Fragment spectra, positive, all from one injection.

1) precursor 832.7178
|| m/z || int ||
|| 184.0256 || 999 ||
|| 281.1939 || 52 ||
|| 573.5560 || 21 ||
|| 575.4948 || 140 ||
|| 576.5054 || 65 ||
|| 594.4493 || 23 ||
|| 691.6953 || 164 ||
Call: Ion formula probably C48H99NO7P+. A better scan would help confirm this. tR 25.9 min.

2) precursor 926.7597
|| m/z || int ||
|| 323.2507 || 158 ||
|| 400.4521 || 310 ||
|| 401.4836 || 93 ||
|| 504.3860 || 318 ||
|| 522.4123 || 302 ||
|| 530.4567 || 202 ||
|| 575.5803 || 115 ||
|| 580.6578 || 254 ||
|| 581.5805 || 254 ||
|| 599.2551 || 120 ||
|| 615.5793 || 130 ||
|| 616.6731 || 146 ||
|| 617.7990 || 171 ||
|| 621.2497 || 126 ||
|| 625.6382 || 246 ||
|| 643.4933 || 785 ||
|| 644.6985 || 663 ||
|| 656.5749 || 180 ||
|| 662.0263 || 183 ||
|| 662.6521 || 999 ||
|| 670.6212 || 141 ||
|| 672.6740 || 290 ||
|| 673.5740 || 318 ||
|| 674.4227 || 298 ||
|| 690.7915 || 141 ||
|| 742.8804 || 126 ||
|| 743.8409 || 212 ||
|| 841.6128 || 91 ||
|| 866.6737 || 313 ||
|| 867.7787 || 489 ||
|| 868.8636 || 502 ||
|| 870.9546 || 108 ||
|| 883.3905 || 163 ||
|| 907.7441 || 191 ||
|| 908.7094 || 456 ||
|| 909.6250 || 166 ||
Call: Ion formula probably C54H105NO8P+. Another ion of the same compound would help confirm this. tR 25.8 min.

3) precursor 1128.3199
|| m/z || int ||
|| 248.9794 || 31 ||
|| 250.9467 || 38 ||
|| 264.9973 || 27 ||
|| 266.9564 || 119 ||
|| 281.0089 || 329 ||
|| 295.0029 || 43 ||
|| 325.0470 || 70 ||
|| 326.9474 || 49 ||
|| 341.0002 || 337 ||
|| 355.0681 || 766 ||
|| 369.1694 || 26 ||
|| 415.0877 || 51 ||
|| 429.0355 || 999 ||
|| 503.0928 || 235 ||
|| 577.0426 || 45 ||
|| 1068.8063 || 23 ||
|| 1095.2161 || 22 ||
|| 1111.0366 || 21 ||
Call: Reads as siloxane background ion. A better scan would help confirm this. (p = 0.93). tR 25.7 min.

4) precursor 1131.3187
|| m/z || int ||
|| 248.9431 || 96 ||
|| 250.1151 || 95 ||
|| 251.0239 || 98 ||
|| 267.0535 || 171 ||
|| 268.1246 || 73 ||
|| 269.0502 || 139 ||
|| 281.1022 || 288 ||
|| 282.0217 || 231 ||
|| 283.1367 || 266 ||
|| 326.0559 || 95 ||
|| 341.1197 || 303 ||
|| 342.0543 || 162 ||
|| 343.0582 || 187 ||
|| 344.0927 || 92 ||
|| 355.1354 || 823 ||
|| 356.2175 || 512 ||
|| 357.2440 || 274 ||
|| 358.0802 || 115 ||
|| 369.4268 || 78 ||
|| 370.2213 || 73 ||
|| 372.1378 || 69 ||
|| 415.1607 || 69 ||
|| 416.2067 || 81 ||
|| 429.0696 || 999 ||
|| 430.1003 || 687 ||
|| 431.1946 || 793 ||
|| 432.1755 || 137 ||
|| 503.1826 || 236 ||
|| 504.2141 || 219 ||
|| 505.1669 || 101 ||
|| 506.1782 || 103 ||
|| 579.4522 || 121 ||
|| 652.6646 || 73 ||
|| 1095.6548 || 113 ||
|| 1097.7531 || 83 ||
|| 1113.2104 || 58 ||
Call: Ion formula probably C50H60NaO28+. (p = 0.59). tR 25.7 min.
Fragment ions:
- 281.1022 C14H17O6+
- 343.0582 C19H12NaO5+
- 357.2440 C23H33O3+
- 415.1607 C19H27O10+
- 503.1826 C40H23+
- 504.2141 C28H33NaO7+•
- 505.1669 C32H25O6+
- 506.1782 C23H31NaO11+•

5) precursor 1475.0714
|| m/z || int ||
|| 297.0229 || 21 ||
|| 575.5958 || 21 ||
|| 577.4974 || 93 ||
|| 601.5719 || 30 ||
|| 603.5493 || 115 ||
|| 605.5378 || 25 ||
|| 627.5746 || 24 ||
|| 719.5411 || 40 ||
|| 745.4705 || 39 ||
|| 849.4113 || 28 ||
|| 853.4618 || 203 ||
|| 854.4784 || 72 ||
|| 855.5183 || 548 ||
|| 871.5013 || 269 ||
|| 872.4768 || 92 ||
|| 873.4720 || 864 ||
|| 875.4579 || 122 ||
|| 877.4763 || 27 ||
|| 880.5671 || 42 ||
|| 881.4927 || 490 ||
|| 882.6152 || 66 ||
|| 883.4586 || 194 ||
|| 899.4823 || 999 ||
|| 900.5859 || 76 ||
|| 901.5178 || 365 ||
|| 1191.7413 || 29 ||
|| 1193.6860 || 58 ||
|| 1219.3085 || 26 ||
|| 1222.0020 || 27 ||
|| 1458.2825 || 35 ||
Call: Ion formula probably C81H154NO17P2+. A better scan would help confirm this. Much of the strong signal is not assigned to this ion. tR 25.9 min.

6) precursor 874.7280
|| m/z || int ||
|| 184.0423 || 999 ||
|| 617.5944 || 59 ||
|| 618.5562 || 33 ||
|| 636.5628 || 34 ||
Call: Composition C50H101NO8P+; not identified further. A better scan would help confirm this. tR 25.9 min.

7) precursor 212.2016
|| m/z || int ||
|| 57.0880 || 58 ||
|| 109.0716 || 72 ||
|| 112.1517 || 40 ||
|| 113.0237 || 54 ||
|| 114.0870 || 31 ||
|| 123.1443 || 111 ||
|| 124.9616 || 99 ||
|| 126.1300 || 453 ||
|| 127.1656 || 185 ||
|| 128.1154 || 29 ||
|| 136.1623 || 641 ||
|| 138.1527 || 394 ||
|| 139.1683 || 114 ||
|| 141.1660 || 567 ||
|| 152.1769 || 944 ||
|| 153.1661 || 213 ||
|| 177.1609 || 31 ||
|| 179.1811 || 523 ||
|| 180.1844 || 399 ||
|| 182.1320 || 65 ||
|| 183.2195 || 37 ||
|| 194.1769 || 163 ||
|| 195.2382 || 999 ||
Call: Ion formula probably C13H26NO+. Much of the strong signal is not assigned to this ion. tR 25.9 min.

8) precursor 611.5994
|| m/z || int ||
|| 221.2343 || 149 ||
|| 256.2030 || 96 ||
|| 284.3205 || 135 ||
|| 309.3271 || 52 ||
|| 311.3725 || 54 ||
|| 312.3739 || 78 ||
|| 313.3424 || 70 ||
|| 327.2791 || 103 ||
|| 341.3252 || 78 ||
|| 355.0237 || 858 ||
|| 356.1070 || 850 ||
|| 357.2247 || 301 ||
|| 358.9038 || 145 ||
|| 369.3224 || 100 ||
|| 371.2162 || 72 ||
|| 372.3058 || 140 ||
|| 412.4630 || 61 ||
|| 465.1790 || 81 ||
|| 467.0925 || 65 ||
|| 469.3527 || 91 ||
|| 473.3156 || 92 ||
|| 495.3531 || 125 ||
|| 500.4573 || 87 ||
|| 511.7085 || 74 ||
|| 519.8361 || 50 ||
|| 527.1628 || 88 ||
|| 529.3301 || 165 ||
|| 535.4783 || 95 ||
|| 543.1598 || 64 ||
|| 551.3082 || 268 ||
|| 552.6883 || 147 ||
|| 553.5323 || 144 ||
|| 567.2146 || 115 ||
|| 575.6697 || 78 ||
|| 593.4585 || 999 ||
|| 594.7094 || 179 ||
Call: Composition C39H79O4+; not identified further. A better scan would help confirm this. Much of the strong signal is not assigned to this ion. tR 26.1 min.

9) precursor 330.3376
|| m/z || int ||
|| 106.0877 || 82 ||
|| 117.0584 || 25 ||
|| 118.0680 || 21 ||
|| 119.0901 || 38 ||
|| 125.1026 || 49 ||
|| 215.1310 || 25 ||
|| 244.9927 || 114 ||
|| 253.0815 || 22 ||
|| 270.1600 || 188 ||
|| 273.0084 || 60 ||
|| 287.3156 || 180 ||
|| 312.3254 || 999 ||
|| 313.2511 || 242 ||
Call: Ion formula probably C20H44NO2+. tR 25.8 min.

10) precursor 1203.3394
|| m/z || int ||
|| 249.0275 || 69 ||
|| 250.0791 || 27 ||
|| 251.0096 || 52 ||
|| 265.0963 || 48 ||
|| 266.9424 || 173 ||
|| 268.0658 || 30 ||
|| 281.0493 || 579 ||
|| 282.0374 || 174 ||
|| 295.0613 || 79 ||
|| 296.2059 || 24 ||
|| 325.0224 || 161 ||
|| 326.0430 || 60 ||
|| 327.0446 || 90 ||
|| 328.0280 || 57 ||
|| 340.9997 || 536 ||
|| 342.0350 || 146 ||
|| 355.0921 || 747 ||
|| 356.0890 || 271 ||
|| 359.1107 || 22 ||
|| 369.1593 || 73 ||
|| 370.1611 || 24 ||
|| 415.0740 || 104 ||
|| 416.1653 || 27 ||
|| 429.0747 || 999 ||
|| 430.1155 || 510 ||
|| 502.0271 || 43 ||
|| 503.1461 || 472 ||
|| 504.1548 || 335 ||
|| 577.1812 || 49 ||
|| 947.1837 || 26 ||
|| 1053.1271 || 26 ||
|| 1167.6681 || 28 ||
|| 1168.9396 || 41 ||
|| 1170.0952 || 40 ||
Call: Reads as siloxane background ion. A better scan would help confirm this. (p = 0.93). tR 26.0 min.

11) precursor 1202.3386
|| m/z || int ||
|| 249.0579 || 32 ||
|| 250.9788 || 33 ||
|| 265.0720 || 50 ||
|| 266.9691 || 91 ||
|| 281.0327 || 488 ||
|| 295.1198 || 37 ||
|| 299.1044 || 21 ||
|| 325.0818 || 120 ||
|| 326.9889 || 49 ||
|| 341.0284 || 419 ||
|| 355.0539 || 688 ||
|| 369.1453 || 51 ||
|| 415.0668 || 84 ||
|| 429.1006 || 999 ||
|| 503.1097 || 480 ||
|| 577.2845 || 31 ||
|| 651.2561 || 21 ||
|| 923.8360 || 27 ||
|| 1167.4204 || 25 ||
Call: Reads as siloxane background ion. A better scan would help confirm this. (p = 0.93). tR 26.0 min.

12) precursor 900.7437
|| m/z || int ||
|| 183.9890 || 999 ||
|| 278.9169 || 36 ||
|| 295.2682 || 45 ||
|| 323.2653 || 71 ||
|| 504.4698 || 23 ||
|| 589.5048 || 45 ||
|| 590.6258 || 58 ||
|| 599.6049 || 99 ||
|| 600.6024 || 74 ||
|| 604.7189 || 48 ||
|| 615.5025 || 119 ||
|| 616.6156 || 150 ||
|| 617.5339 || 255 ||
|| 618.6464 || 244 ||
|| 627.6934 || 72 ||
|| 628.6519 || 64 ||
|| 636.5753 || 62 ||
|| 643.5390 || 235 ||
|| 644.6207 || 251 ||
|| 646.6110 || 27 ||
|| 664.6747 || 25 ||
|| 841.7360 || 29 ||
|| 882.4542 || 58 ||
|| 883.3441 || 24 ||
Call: Composition C52H103NO8P+; not identified further. A better scan would help confirm this. tR 26.1 min.

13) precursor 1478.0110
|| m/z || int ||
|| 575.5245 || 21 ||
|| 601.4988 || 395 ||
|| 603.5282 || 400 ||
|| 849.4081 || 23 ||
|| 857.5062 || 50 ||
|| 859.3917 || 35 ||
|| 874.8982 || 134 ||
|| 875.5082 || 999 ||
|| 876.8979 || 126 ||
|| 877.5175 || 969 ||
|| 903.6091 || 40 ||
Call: Ion formula probably C81H148NaO17P2+. A better scan would help confirm this. Much of the strong signal is not assigned to this ion. tR 25.6 min.

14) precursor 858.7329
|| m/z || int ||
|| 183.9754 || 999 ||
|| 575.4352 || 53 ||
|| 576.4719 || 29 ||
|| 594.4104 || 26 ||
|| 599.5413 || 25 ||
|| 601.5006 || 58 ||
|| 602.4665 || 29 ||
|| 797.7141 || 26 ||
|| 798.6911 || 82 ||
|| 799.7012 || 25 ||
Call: Ion formula probably C50H101NO7P+. A better scan would help confirm this. tR 25.8 min.

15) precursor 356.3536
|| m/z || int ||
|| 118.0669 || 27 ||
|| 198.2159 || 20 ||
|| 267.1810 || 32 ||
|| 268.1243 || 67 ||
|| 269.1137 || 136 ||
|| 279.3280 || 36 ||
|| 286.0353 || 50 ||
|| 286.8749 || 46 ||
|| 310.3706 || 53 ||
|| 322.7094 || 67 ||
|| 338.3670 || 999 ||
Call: Composition C22H46NO2+; not identified further. Much of the strong signal is not assigned to this ion. tR 25.7 min.

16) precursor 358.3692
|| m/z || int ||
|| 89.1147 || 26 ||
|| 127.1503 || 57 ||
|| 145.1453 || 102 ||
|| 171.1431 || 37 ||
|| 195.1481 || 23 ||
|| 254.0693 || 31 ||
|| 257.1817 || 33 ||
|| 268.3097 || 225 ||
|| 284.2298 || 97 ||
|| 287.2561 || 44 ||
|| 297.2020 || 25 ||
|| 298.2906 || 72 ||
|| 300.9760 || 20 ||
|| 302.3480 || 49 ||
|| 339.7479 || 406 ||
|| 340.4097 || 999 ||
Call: Ion formula probably C22H48NO2+. tR 25.7 min.

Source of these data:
Source: Homo sapiens
Mass spectrometer: LTQ Orbitrap Velos
Sample: treatment: viral protein NSP11 plasmid; material: cells; time: 48 h; strain: HEK293T
Dataset: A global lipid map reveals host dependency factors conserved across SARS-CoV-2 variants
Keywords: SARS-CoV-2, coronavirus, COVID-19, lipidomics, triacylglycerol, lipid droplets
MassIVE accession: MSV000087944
